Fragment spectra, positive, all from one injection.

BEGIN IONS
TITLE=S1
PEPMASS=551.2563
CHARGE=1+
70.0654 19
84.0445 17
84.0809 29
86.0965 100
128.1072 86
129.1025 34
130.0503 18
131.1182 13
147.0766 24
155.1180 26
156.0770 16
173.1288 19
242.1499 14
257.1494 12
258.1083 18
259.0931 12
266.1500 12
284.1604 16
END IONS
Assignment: Best ion formula, uncertain: C22H39N4O12+. RT = 0.8 min.
Fragment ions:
70.0654 C4H8N+
84.0445 C4H6NO+
84.0809 C5H10N+
86.0965 C5H12N+
128.1072 C7H14NO+
130.0503 C5H8NO3+
131.1182 C6H15N2O+
147.0766 C5H11N2O3+
155.1180 C8H15N2O+
156.0770 C6H10N3O2+
173.1288 C8H17N2O2+
242.1499 C11H20N3O3+
257.1494 C12H21N2O4+
258.1083 C10H16N3O5+
259.0931 C10H15N2O6+
266.1500 C13H20N3O3+
284.1604 C13H22N3O4+

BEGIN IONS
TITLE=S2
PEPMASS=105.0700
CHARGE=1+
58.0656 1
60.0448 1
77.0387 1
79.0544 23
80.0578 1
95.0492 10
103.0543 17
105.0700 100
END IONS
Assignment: The ion is C8H9+. RT = 0.7 min

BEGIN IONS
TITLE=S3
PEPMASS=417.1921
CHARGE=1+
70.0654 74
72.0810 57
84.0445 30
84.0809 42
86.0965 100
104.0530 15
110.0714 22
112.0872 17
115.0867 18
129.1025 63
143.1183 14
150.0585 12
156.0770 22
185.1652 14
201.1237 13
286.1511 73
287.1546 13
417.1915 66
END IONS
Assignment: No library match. No confident formula. Low-mass fragments fit 156.0770 C6H10N3O2+, 143.1183 C7H15N2O+, 115.0867 C5H11N2O+, 112.0872 C5H10N3+, 110.0714 C5H8N3+, 86.0965 C5H12N+, 84.0809 C5H10N+, 84.0445 C4H6NO+, 72.0810 C4H10N+, 70.0654 C4H8N+. Commonly read as 110.0714 (histidine immonium), 86.0965 (leucine or isoleucine immonium), 84.0809 (lysine or pipecolate immonium), though other structures fit. RT = 0.7 min

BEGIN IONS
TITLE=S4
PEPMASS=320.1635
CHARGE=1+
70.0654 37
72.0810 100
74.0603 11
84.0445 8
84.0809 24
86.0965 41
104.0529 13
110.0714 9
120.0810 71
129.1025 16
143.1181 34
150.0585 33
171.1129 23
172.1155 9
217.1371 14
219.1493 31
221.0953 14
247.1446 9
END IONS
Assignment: C13H26N3O4S+; most likely C13H25N3O4S as [M+H]+. No structure assigned. RT = 1.0 min.
Chance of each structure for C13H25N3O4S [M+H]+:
Val-Ala-Met, CSCCC(NC(=O)C(C)NC(=O)C(N)C(C)C)C(=O)O 0.28
other 0.72
Fragment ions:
70.0654 C4H8N+
72.0810 C4H10N+
74.0603 C3H8NO+
84.0445 C4H6NO+
84.0809 C5H10N+
86.0965 C5H12N+
104.0529 C4H10NS+
110.0714 C5H8N3+
120.0810 C8H10N+
143.1181 C7H15N2O+
150.0585 C5H12NO2S+
171.1129 C8H15N2O2+
217.1371 C10H21N2OS+
219.1493 C13H19N2O+
221.0953 C8H17N2O3S+ loss of C5H9NO

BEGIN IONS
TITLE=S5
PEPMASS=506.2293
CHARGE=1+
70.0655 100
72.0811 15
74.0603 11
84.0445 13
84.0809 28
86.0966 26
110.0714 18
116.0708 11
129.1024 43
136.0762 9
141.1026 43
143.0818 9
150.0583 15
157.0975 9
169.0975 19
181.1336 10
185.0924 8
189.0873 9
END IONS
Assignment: Best ion formula, uncertain: C20H36N5O8S+. RT = 0.7 min.
Chance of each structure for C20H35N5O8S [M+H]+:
CSCCC(NC(=O)C(NC(=O)C(CO)NC(=O)C1CCCN1C(=O)C(C)N)C(C)O)C(=O)O (in silico) 0.10
other 0.90
Fragment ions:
70.0655 C4H8N+
72.0811 C4H10N+
74.0603 C3H8NO+
84.0445 C4H6NO+
84.0809 C5H10N+
86.0966 C5H12N+
110.0714 C5H8N3+
116.0708 C5H10NO2+
136.0762 C8H10NO+
141.1026 C7H13N2O+
143.0818 C6H11N2O2+
150.0583 C5H12NO2S+
157.0975 C7H13N2O2+
169.0975 C8H13N2O2+
181.1336 C10H17N2O+
185.0924 C8H13N2O3+
189.0873 C7H13N2O4+

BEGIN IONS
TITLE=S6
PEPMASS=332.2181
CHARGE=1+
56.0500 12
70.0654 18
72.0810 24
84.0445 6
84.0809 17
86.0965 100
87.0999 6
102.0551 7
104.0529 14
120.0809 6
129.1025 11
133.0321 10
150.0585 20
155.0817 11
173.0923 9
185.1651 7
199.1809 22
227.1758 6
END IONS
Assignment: Tentatively Leu-Ser-Ile, CCC(C)C(NC(=O)C(CO)NC(=O)C(N)CC(C)C)C(=O)O or a related isomer (C15H29N3O5, [M+H]+). RT = 1.3 min.
Fragment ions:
56.0500 C3H6N+
70.0654 C4H8N+
72.0810 C4H10N+
84.0445 C4H6NO+
84.0809 C5H10N+
86.0965 C5H12N+
102.0551 C4H8NO2+
120.0809 C8H10N+
155.0817 C7H11N2O2+
173.0923 C7H13N2O3+
185.1651 C10H21N2O+
199.1809 C11H23N2O+
227.1758 C12H23N2O2+

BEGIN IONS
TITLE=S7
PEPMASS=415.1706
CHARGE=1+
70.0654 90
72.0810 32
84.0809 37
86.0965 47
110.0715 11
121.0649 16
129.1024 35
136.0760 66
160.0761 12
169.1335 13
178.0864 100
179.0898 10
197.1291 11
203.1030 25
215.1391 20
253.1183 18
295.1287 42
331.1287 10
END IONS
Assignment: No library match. Tentative formulas, best first: C18H27N2O9+ (94% of fragment height). Mass differences fit C6H10O5 to 253.1183. Low-mass fragments fit 169.1335 C9H17N2O+, 136.0760 C8H10NO+, 121.0649 C8H9O+, 110.0715 C5H8N3+, 86.0965 C5H12N+, 84.0809 C5H10N+, 72.0810 C4H10N+, 70.0654 C4H8N+. Commonly read as 136.0760 (tyrosine immonium), 86.0965 (leucine or isoleucine immonium), 84.0809 (lysine or pipecolate immonium), though other structures fit. RT = 0.9 min

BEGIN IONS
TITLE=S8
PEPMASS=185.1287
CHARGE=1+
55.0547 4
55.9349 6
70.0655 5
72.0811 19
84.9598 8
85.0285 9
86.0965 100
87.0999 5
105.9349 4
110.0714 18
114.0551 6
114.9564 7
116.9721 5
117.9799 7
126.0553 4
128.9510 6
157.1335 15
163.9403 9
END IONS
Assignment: C9H17N2O2+; most likely C9H16N2O2 as [M+H]+. No structure assigned. RT = 1.3 min.
Fragment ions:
70.0655 C4H8N+
72.0811 C4H10N+
85.0285 C4H5O2+
86.0965 C5H12N+ loss of C4H5NO2
114.0551 C5H8NO2+ loss of C4H9N
157.1335 C8H17N2O+ loss of CO

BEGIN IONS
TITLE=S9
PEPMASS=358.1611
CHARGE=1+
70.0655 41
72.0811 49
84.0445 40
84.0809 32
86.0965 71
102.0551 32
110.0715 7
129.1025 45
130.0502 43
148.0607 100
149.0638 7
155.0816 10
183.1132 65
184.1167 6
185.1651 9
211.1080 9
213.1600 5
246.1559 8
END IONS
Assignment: C15H24N3O7+; most likely C15H23N3O7 as [M+H]+. No structure assigned. RT = 0.8 min.
Fragment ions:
70.0655 C4H8N+
72.0811 C4H10N+
84.0445 C4H6NO+
84.0809 C5H10N+
86.0965 C5H12N+
102.0551 C4H8NO2+
110.0715 C5H8N3+
130.0502 C5H8NO3+
148.0607 C5H10NO4+
155.0816 C7H11N2O2+
183.1132 C9H15N2O2+
185.1651 C10H21N2O+
211.1080 C10H15N2O3+
213.1600 C11H21N2O2+

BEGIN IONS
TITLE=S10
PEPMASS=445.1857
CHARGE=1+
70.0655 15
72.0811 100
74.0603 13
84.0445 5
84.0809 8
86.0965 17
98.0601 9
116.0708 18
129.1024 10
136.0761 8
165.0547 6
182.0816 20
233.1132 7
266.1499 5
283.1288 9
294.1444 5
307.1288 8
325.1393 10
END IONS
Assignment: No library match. No confident formula. Low-mass fragments fit 136.0761 C8H10NO+, 116.0708 C5H10NO2+, 98.0601 C5H8NO+, 86.0965 C5H12N+, 84.0809 C5H10N+, 74.0603 C3H8NO+, 72.0811 C4H10N+, 70.0655 C4H8N+. Commonly read as 86.0965 (leucine or isoleucine immonium), though other structures fit. RT = 0.8 min

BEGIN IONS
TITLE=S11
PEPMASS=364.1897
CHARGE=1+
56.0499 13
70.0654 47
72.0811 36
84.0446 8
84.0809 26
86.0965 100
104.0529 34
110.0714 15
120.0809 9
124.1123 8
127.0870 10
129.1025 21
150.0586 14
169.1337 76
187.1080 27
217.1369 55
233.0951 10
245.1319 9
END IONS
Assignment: Tentatively Leu-Thr-Met, CSCCC(NC(=O)C(NC(=O)C(N)CC(C)C)C(C)O)C(=O)O or a related isomer (C15H29N3O5S, [M+H]+). RT = 1.0 min.
Fragment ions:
56.0499 C3H6N+
70.0654 C4H8N+
72.0811 C4H10N+
84.0446 C4H6NO+
84.0809 C5H10N+
86.0965 C5H12N+
104.0529 C4H10NS+
110.0714 C5H8N3+
120.0809 C8H10N+
124.1123 C8H14N+
127.0870 C6H11N2O+
150.0586 C5H12NO2S+
169.1337 C9H17N2O+
187.1080 C8H15N2O3+
217.1369 C10H21N2OS+
233.0951 C9H17N2O3S+
245.1319 C11H21N2O2S+

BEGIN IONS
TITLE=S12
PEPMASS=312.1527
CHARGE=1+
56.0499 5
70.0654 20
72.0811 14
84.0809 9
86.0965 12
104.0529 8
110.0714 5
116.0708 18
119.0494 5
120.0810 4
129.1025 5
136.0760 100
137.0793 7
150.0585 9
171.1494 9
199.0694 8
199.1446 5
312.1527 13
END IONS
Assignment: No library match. No confident formula. Low-mass fragments fit 171.1494 C9H19N2O+, 116.0708 C5H10NO2+, 110.0714 C5H8N3+, 86.0965 C5H12N+, 84.0809 C5H10N+, 72.0811 C4H10N+, 70.0654 C4H8N+. Commonly read as 70.0654 (proline immonium), though other structures fit. RT = 0.9 min

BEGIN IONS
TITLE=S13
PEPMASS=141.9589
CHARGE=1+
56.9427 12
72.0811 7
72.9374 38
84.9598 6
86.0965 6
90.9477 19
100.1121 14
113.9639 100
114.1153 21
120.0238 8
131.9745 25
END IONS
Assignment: Reads as inorganic or metal-containing ion. RT = 0.7 min

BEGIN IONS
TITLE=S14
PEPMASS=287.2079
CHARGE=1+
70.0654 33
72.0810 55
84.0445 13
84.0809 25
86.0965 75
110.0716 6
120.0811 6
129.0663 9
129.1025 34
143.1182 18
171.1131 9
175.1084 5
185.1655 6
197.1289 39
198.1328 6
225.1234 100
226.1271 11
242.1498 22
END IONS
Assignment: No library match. Tentative formulas, best first: C13H27N4O3+ (79% of fragment height). The first would be C13H26N4O3 as [M+H]+. Assuming C13H27N4O3+: fragment formulas: 242.1498 C11H20N3O3+, 197.1289 C10H17N2O2+, 185.1655 C10H21N2O+, 175.1084 C7H15N2O3+, 171.1131 C8H15N2O2+, 143.1182 C7H15N2O+, 129.0663 C5H9N2O2+, 120.0811 C8H10N+, 110.0716 C5H8N3+, 86.0965 C5H12N+, 84.0809 C5H10N+, 84.0445 C4H6NO+, 72.0810 C4H10N+, 70.0654 C4H8N+. Mass differences fit C2H7N to 242.1498. RT = 1.2 min

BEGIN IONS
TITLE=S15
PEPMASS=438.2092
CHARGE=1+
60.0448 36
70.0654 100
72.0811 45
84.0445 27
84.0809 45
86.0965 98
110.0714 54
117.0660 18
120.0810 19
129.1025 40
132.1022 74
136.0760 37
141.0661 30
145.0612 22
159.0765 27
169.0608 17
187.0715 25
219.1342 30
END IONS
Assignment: Best ion formula, uncertain: C17H32N3O10+. RT = 0.9 min.
Fragment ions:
60.0448 C2H6NO+
70.0654 C4H8N+
72.0811 C4H10N+
84.0445 C4H6NO+
84.0809 C5H10N+
86.0965 C5H12N+
110.0714 C5H8N3+
117.0660 C4H9N2O2+
120.0810 C8H10N+
132.1022 C6H14NO2+
136.0760 C8H10NO+
141.0661 C6H9N2O2+
145.0612 C5H9N2O3+
159.0765 C6H11N2O3+
169.0608 C7H9N2O3+
187.0715 C7H11N2O4+
219.1342 C9H19N2O4+

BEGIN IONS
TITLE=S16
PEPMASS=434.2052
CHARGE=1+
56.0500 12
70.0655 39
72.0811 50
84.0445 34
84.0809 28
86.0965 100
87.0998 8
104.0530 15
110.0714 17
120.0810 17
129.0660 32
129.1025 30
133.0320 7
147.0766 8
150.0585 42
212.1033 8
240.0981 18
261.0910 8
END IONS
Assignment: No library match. No confident formula. Low-mass fragments fit 147.0766 C5H11N2O3+, 129.0660 C5H9N2O2+, 120.0810 C8H10N+, 110.0714 C5H8N3+, 86.0965 C5H12N+, 84.0809 C5H10N+, 84.0445 C4H6NO+, 72.0811 C4H10N+, 70.0655 C4H8N+, 56.0500 C3H6N+. Commonly read as 120.0810 (phenylalanine immonium), 110.0714 (histidine immonium), 86.0965 (leucine or isoleucine immonium), though other structures fit. RT = 1.2 min

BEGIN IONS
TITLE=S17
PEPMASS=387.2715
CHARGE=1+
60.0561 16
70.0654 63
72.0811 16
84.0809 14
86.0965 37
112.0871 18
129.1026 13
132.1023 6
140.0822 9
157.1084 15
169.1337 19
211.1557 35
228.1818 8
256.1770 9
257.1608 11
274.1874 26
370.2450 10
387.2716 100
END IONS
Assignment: C17H35N6O4+; most likely C17H34N6O4 as [M+H]+. No structure assigned. Class: Polypeptides. RT = 0.7 min.
Chance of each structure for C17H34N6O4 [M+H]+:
Arg-Val-Ile, CCC(C)C(NC(=O)C(NC(=O)C(N)CCCN=C(N)N)C(C)C)C(=O)O 0.17
Arg-Val-Leu, CC(C)CC(NC(=O)C(NC(=O)C(N)CCCN=C(N)N)C(C)C)C(=O)O 0.09
other 0.74
Fragment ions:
70.0654 C4H8N+
72.0811 C4H10N+
84.0809 C5H10N+
86.0965 C5H12N+
112.0871 C5H10N3+
132.1023 C6H14NO2+
140.0822 C6H10N3O+
157.1084 C6H13N4O+
169.1337 C9H17N2O+
211.1557 C10H19N4O+
228.1818 C10H22N5O+
256.1770 C11H22N5O2+
257.1608 C11H21N4O3+
274.1874 C11H24N5O3+
370.2450 C17H32N5O4+ loss of NH3
387.2716 precursor

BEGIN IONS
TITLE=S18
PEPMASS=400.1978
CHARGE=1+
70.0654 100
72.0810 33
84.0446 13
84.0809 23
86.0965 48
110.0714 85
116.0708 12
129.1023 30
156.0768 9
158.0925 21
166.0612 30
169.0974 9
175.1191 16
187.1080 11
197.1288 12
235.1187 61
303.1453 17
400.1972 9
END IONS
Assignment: [M+H]+ of C20H25N5O4; probably O=C(O)C(Cc1ccccc1)NC(=O)C(Cc1cnc[nH]1)NC(=O)C1CCCN1 or a near isomer. Class: Polypeptides. RT = 0.9 min.
Chance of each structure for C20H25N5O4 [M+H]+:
O=C(O)C(Cc1ccccc1)NC(=O)C(Cc1cnc[nH]1)NC(=O)C1CCCN1 0.75
other 0.25
Fragment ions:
70.0654 C4H8N+
72.0810 C4H10N+
84.0446 C4H6NO+
84.0809 C5H10N+
86.0965 C5H12N+
110.0714 C5H8N3+
116.0708 C5H10NO2+
156.0768 C6H10N3O2+
158.0925 C6H12N3O2+
166.0612 C7H8N3O2+
169.0974 C8H13N2O2+
175.1191 C6H15N4O2+
187.1080 C8H15N2O3+
197.1288 C10H17N2O2+
235.1187 C11H15N4O2+
303.1453 C15H19N4O3+ loss of C5H7NO
400.1972 precursor

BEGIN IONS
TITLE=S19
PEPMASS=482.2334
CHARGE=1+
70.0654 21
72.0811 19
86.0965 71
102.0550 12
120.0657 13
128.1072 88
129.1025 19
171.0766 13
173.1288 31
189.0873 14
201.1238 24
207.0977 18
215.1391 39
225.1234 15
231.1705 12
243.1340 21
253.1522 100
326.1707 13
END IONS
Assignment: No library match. No confident formula. Low-mass fragments fit 173.1288 C8H17N2O2+, 171.0766 C7H11N2O3+, 128.1072 C7H14NO+, 120.0657 C4H10NO3+, 102.0550 C4H8NO2+, 86.0965 C5H12N+, 72.0811 C4H10N+, 70.0654 C4H8N+. Commonly read as 86.0965 (leucine or isoleucine immonium), 70.0654 (proline immonium), though other structures fit. RT = 0.8 min

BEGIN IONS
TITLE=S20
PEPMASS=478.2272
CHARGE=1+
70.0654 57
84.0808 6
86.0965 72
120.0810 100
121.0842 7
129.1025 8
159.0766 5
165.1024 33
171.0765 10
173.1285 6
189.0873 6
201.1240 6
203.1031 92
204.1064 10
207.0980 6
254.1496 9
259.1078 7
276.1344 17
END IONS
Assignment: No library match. Tentative formulas, best first: C20H33N5NaO7+ (100% of fragment height). Low-mass fragments fit 173.1285 C8H17N2O2+, 171.0765 C7H11N2O3+, 165.1024 C9H13N2O+, 120.0810 C8H10N+, 86.0965 C5H12N+, 84.0808 C5H10N+, 70.0654 C4H8N+. Commonly read as 120.0810 (phenylalanine immonium), 86.0965 (leucine or isoleucine immonium), 70.0654 (proline immonium), though other structures fit. RT = 0.7 min

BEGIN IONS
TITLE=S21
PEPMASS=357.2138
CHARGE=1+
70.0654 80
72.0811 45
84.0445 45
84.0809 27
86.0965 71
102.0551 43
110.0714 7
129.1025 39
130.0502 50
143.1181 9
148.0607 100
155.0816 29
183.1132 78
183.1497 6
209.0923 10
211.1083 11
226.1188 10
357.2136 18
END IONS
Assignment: C16H29N4O5+; most likely C16H28N4O5 as [M+H]+. No structure assigned. RT = 0.8 min.
Fragment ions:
70.0654 C4H8N+
72.0811 C4H10N+
84.0445 C4H6NO+
84.0809 C5H10N+
86.0965 C5H12N+
102.0551 C4H8NO2+
110.0714 C5H8N3+
130.0502 C5H8NO3+
143.1181 C7H15N2O+
148.0607 C5H10NO4+
155.0816 C7H11N2O2+
183.1132 C9H15N2O2+
183.1497 C10H19N2O+
209.0923 C10H13N2O3+
211.1083 C10H15N2O3+
226.1188 C10H16N3O3+
357.2136 precursor

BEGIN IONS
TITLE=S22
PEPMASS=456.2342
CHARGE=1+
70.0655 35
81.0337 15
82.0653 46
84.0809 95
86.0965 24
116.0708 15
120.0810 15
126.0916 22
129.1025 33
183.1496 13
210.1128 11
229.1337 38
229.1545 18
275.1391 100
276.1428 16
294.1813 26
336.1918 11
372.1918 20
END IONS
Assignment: Best ion formula, uncertain: C21H34N3O8+. RT = 0.7 min.
Fragment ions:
70.0655 C4H8N+
81.0337 C5H5O+
82.0653 C5H8N+
84.0809 C5H10N+
86.0965 C5H12N+
116.0708 C5H10NO2+
120.0810 C8H10N+
126.0916 C7H12NO+
183.1496 C10H19N2O+
210.1128 C11H16NO3+
229.1337 C14H17N2O+
229.1545 C11H21N2O3+
275.1391 C15H19N2O3+
294.1813 C15H24N3O3+
336.1918 C17H26N3O4+
372.1918 C20H26N3O4+ loss of CH8O4

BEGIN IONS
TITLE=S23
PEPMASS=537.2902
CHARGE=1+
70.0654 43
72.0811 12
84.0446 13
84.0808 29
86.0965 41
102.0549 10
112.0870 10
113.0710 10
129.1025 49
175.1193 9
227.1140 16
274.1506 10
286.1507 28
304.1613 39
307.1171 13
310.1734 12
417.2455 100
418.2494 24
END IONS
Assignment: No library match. No confident formula. Low-mass fragments fit 113.0710 C5H9N2O+, 112.0870 C5H10N3+, 102.0549 C4H8NO2+, 86.0965 C5H12N+, 84.0808 C5H10N+, 84.0446 C4H6NO+, 72.0811 C4H10N+, 70.0654 C4H8N+. Commonly read as 86.0965 (leucine or isoleucine immonium), 84.0808 (lysine or pipecolate immonium), 70.0654 (proline immonium), though other structures fit. RT = 0.8 min

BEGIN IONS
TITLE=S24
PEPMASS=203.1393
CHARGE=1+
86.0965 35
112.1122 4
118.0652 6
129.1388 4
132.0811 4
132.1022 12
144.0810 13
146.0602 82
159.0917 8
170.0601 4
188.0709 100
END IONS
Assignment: Best ion formula, uncertain: C9H19N2O3+. Much of the strong signal is not assigned to this ion. RT = 0.9 min

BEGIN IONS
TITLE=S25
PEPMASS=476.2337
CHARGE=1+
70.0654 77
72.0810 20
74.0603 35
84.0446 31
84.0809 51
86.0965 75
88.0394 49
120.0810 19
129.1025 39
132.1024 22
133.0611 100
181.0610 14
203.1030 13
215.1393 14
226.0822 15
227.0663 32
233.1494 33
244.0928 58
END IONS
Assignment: C19H34N5O9+; most likely C19H33N5O9 as [M+H]+. No structure assigned. RT = 1.1 min.
Fragment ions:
70.0654 C4H8N+
72.0810 C4H10N+
74.0603 C3H8NO+
84.0446 C4H6NO+
84.0809 C5H10N+
86.0965 C5H12N+
88.0394 C3H6NO2+
120.0810 C8H10N+
132.1024 C6H14NO2+
133.0611 C4H9N2O3+
181.0610 C8H9N2O3+
203.1030 C8H15N2O4+
215.1393 C10H19N2O3+
226.0822 C9H12N3O4+
227.0663 C9H11N2O5+
233.1494 C10H21N2O4+
244.0928 C9H14N3O5+

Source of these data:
Species: Ruminococcus gnavus
Acquired on: Q Exactive
Preparation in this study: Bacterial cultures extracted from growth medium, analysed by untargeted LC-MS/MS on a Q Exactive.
Strain: G025152275 | Mediterraneibacter gnavus ATCC 29149
Time: 0 h
Treatment: no bile acids (control)
Material: bacterial culture
Project: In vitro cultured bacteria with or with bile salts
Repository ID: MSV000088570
